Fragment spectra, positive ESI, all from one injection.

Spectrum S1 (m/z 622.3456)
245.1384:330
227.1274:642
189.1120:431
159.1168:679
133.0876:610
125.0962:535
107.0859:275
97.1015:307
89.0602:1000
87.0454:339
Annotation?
Fragments with one fitting formula: 159.1168 C12H15+, 125.0962 C8H13O+, 107.0859 C8H11+, 97.1015 C7H13+, 89.0602 C4H9O2+. RT 257 s.

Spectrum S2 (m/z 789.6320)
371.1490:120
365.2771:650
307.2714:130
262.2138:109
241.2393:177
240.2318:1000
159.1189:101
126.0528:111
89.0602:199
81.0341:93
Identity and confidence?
Fragments with one fitting formula: 89.0602 C4H9O2+, 81.0341 C5H5O+. RT 259 s.

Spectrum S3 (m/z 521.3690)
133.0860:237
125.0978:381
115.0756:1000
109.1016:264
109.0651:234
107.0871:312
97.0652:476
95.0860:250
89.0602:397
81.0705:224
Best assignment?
Tentative formulas, best first: C27H53O9+ (71% of fragment height). Fragments with one fitting formula: 115.0756 C6H11O2+, 109.1016 C8H13+, 109.0651 C7H9O+, 97.0652 C6H9O+, 95.0860 C7H11+, 89.0602 C4H9O2+, 81.0705 C6H9+. RT 265 s.

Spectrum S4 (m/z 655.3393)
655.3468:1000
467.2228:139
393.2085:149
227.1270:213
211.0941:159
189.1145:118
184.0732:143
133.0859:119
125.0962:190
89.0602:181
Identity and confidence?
Fragments with one fitting formula: 125.0962 C8H13O+, 89.0602 C4H9O2+. RT 281 s.

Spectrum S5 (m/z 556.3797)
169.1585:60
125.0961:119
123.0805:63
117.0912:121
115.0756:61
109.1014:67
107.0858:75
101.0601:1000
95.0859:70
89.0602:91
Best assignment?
Fragments with one fitting formula: 169.1585 C11H21O+, 125.0961 C8H13O+, 123.0805 C8H11O+, 117.0912 C6H13O2+, 115.0756 C6H11O2+, 109.1014 C8H13+, 107.0858 C8H11+, 101.0601 C5H9O2+, 95.0859 C7H11+, 89.0602 C4H9O2+. RT 282 s.

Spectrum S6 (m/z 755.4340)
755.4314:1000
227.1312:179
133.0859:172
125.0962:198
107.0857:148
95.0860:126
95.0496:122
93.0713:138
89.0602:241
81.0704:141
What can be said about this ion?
Fragments with one fitting formula: 125.0962 C8H13O+, 107.0857 C8H11+, 95.0860 C7H11+, 95.0496 C6H7O+, 89.0602 C4H9O2+, 81.0704 C6H9+. RT 284 s.

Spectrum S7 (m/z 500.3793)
483.3577:76
295.1898:108
195.1015:127 <C11H15O3+>
183.1014:135 <C10H15O3+>
177.1120:176 <C8H17O4+>
167.1064:91 <C10H15O2+>
133.0859:489
125.0961:79 <C8H13O+>
117.0911:160 <C6H13O2+>
89.0602:1000 <C4H9O2+>
Annotation?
Likely formula C24H50O9 ([M+NH4]+, ion C24H54NO9+). This scan alone may not settle the call. Estimated probability 0.89. RT 290 s.
Chance of each structure for C24H50O9 [M+NH4]+: CCCCCCCCOCCOCCOCCOCCOCCOCCOCCOCCO, p=0.30; not listed, p=0.70

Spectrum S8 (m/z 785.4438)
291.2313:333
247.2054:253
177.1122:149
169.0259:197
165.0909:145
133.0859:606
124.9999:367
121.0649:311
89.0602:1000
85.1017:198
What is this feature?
Fragments with one fitting formula: 121.0649 C8H9O+, 89.0602 C4H9O2+, 85.1017 C6H13+. RT 301 s.

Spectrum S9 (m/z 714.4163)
698.3954:366
697.3912:801 <C33H62O13P+ (loss of NH3)>
291.2314:552 <C19H31O2+>
247.2053:527 <C17H27O+>
169.0259:531 <C4H10O5P+>
133.0859:738
124.9999:1000 <C2H6O4P+>
121.0649:518 <C8H9O+>
89.0602:982 <C4H9O2+>
85.1017:394 <C6H13+>
Which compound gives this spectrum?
Tentative composition C33H65NO13P+. Estimated probability 0.56. RT 304 s.
Chance of each structure for C33H61O13P [M+NH4]+: CCCCCCCCCc1ccc(OCCOCCOCCOCCOCCOCCOCCOCCOCCOP(=O)(O)O)cc1, p=0.30; CCCCCCCCCc1ccccc1OCCOCCOCCOCCOCCOCCOCCOCCOCCOP(=O)(O)O, p=0.07; not listed, p=0.63

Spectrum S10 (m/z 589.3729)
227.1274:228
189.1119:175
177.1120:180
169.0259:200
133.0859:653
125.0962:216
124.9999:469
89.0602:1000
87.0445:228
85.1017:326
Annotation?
Fragments with one fitting formula: 125.0962 C8H13O+, 89.0602 C4H9O2+, 87.0445 C4H7O2+, 85.1017 C6H13+. RT 306 s.

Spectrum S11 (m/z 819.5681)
177.1120:138 <C8H17O4+>
141.1636:35
134.0893:33
133.0860:546
131.0703:52 <C6H11O3+>
117.0912:92 <C6H13O2+>
90.0635:43
89.0602:1000 <C4H9O2+>
87.0446:193 <C4H7O2+>
85.1017:188 <C6H13+>
What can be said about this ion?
Tentative composition C40H83O16+. Likely class: Organooxygen compounds. Estimated probability 0.84. RT 311 s.

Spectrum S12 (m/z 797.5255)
797.5226:1000 <precursor>
539.3939:79
443.2045:148
297.2977:64
296.2944:317
227.1274:82 <C12H19O4+>
133.0859:91
125.0962:48 <C8H13O+>
89.0602:134 <C4H9O2+>
87.0445:48 <C4H7O2+>
Annotation?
The ion is C38H78NaO15+. Likely class: Organooxygen compounds. Another ion of the same compound would help confirm this. Estimated probability 0.91. RT 313 s.

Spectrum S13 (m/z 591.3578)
227.1269:72 <C12H19O4+>
177.1121:160 <C8H17O4+ (piece *CCOCCOCCOCCO)>
159.1166:137 <C12H15+>
133.0859:594
125.0962:87 <C8H13O+>
121.0649:96 <C8H9O+>
102.0679:68
89.0602:1000 <C4H9O2+ (piece *CCOCCO)>
87.0445:212 <C4H7O2+>
85.1016:62 <C6H13+>
Identity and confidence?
[M+H]+ of C26H54O14, probably HO-PEG13-OH, OCCOCCOCCOCCOCCOCCOCCOCCOCCOCCOCCOCCOCCO. Likely class: Organooxygen compounds. Estimated probability 0.89. RT 313 s.
Chance of each structure for C26H54O14 [M+H]+: HO-PEG13-OH, OCCOCCOCCOCCOCCOCCOCCOCCOCCOCCOCCOCCOCCO, p=0.89; not listed, p=0.11

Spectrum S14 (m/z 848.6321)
447.3459:58 <C28H47O4+>
385.2919:107
233.1744:120 <C12H25O4+>
175.1328:374 <C9H19O3+>
118.0945:65
117.0912:1000 <C6H13O2+>
115.0756:147 <C6H11O2+>
99.0808:69 <C6H11O+>
89.0602:75 <C4H9O2+ (piece *COC(C)CO)>
87.0445:51 <C4H7O2+>
Annotation?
[M+NH4]+ of C42H86O15, probably CC(O)COC(C)COC(C)COC(C)COC(C)COC(C)COC(C)COC(C)COC(C)COC(C)COC(C)COC(C)COC(C)COC(C)CO. Likely class: Organooxygen compounds. Estimated probability 0.77. RT 315 s.
Chance of each structure for C42H86O15 [M+NH4]+: CC(O)COC(C)COC(C)COC(C)COC(C)COC(C)COC(C)COC(C)COC(C)COC(C)COC(C)COC(C)COC(C)COC(C)CO, p=0.77; not listed, p=0.23

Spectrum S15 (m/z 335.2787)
196.1259:50
195.1225:416 <C8H19O5+>
177.1120:74
151.0963:92 <C6H15O4+>
134.0893:34
133.0859:445
107.0706:69 <C4H11O3+>
90.0634:52
89.0602:1000
85.1017:182 <C6H13+>
Identity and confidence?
Tentatively 2-[2-[2-(2-decoxyethoxy)ethoxy]ethoxy]ethanol, CCCCCCCCCCOCCOCCOCCOCCO or a related isomer (C18H38O5, [M+H]+). Estimated probability 0.56. RT 316 s.
Chance of each structure for C18H38O5 [M+H]+: 2-[2-[2-(2-decoxyethoxy)ethoxy]ethoxy]ethanol, CCCCCCCCCCOCCOCCOCCOCCO, p=0.56; 2-[2-[2-[2-(3-methylnonoxy)ethoxy]ethoxy]ethoxy]ethanol, CCCCCCC(C)CCOCCOCCOCCOCCO, p=0.06; 2-[2-[2-[2-(2-methylnonoxy)ethoxy]ethoxy]ethoxy]ethanol, CCCCCCCC(C)COCCOCCOCCOCCO, p=0.03; not listed, p=0.35

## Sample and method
Source given for the study: drinking fountain
Acquired on: Q Exactive
Preparation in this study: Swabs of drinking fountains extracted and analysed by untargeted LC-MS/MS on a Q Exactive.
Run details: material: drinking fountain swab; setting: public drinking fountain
Title: Wide MS Course Human Habitat Group 5
Tags: Metabolomics, Meta-metabolimcs
